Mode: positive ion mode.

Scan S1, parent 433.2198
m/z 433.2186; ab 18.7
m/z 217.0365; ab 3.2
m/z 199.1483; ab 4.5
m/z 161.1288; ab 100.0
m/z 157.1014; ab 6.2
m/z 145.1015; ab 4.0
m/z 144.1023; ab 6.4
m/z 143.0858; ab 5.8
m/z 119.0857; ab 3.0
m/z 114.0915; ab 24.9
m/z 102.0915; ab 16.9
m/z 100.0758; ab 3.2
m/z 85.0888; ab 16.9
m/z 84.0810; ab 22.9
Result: Low-mass fragments fit 161.1288 C7H17N2O2+, 157.1014 C12H13+, 144.1023 C7H14NO2+, 143.0858 C11H11+, 114.0915 C6H12NO+, 102.0915 C5H12NO+, 84.0810 C5H10N+. It comes off at 9.3 min.

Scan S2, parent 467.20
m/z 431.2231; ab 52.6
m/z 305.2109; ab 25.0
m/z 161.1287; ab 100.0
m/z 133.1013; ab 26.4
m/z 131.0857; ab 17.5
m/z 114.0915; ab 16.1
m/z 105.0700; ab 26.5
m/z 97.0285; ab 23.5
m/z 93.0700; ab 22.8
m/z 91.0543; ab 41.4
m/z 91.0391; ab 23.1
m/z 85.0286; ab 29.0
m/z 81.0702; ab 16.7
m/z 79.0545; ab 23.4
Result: Low-mass fragments fit 161.1287 C7H17N2O2+, 131.0857 C10H11+, 114.0915 C6H12NO+, 105.0700 C8H9+, 97.0285 C5H5O2+, 93.0700 C7H9+, 91.0543 C7H7+, 91.0391 C3H7O3+, 85.0286 C4H5O2+, 81.0702 C6H9+, 79.0545 C6H7+. It comes off at 9.3 min.

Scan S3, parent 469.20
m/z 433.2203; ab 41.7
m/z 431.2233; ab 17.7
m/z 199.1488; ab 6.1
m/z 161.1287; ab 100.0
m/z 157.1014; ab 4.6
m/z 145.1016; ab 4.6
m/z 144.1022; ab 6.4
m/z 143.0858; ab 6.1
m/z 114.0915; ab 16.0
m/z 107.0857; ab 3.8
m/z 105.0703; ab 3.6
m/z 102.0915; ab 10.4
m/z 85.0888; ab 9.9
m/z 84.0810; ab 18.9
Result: Low-mass fragments fit 161.1287 C7H17N2O2+, 144.1022 C7H14NO2+, 143.0858 C11H11+, 114.0915 C6H12NO+, 102.0915 C5H12NO+, 84.0810 C5H10N+. It comes off at 9.3 min.

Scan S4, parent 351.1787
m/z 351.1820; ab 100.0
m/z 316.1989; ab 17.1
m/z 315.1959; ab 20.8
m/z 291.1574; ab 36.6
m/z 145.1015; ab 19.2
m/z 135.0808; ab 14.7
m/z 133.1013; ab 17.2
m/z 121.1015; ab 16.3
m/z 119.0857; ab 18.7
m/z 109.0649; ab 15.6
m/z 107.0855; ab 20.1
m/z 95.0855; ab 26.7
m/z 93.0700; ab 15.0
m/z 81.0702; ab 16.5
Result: Low-mass fragments fit 135.0808 C9H11O+, 121.1015 C9H13+, 119.0857 C9H11+, 109.0649 C7H9O+, 107.0855 C8H11+, 95.0855 C7H11+, 93.0700 C7H9+, 81.0702 C6H9+. It comes off at 9.5 min.

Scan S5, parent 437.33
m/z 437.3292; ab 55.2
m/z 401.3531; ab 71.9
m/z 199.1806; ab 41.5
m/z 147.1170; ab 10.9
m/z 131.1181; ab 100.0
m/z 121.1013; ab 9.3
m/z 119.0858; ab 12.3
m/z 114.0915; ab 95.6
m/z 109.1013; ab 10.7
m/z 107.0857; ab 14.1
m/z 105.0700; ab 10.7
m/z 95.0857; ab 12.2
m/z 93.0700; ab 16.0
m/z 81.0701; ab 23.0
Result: Low-mass fragments fit 147.1170 C11H15+, 131.1181 C6H15N2O+, 121.1013 C9H13+, 119.0858 C9H11+, 114.0915 C6H12NO+, 109.1013 C8H13+, 107.0857 C8H11+, 105.0700 C8H9+, 95.0857 C7H11+, 93.0700 C7H9+, 81.0701 C6H9+. It comes off at 9.6 min.

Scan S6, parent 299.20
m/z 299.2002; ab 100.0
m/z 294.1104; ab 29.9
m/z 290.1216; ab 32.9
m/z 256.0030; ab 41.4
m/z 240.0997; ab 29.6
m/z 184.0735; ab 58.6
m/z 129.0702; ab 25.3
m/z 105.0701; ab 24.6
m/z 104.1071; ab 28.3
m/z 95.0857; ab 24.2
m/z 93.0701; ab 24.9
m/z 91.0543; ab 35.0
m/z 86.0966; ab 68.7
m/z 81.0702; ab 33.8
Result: Low-mass fragments fit 129.0702 C10H9+, 105.0701 C8H9+, 104.1071 C5H14NO+, 95.0857 C7H11+, 93.0701 C7H9+, 91.0543 C7H7+, 86.0966 C5H12N+, 81.0702 C6H9+. It comes off at 9.7 min.

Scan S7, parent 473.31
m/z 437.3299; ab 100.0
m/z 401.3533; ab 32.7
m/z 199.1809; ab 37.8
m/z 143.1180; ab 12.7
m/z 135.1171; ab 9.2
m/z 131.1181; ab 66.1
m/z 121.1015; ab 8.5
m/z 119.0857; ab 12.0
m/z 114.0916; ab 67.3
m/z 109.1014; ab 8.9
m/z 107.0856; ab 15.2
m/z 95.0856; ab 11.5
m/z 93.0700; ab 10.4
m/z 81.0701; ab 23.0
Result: Low-mass fragments fit 143.1180 C7H15N2O+, 135.1171 C10H15+, 131.1181 C6H15N2O+, 121.1015 C9H13+, 119.0857 C9H11+, 114.0916 C6H12NO+, 109.1014 C8H13+, 107.0856 C8H11+, 95.0856 C7H11+, 93.0700 C7H9+, 81.0701 C6H9+. It comes off at 9.7 min.

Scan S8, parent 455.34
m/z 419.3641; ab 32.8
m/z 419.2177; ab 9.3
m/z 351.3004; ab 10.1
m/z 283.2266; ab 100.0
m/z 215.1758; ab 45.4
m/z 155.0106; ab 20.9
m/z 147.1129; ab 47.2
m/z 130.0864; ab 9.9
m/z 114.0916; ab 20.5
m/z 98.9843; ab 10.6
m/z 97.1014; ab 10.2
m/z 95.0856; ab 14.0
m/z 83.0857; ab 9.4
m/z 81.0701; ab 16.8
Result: Low-mass fragments fit 147.1129 C6H15N2O2+, 130.0864 C6H12NO2+, 114.0916 C6H12NO+, 97.1014 C7H13+, 95.0856 C7H11+, 83.0857 C6H11+, 81.0701 C6H9+. It comes off at 9.7 min.

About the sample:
Source given for the study: environmental samples
Instrument: Q Exactive
Preparation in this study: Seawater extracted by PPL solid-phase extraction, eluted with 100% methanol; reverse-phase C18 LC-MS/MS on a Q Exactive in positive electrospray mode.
Material: seawater dissolved organic matter
Latitude and longitude as deposited: 34.85 N, 121.44 W
Method: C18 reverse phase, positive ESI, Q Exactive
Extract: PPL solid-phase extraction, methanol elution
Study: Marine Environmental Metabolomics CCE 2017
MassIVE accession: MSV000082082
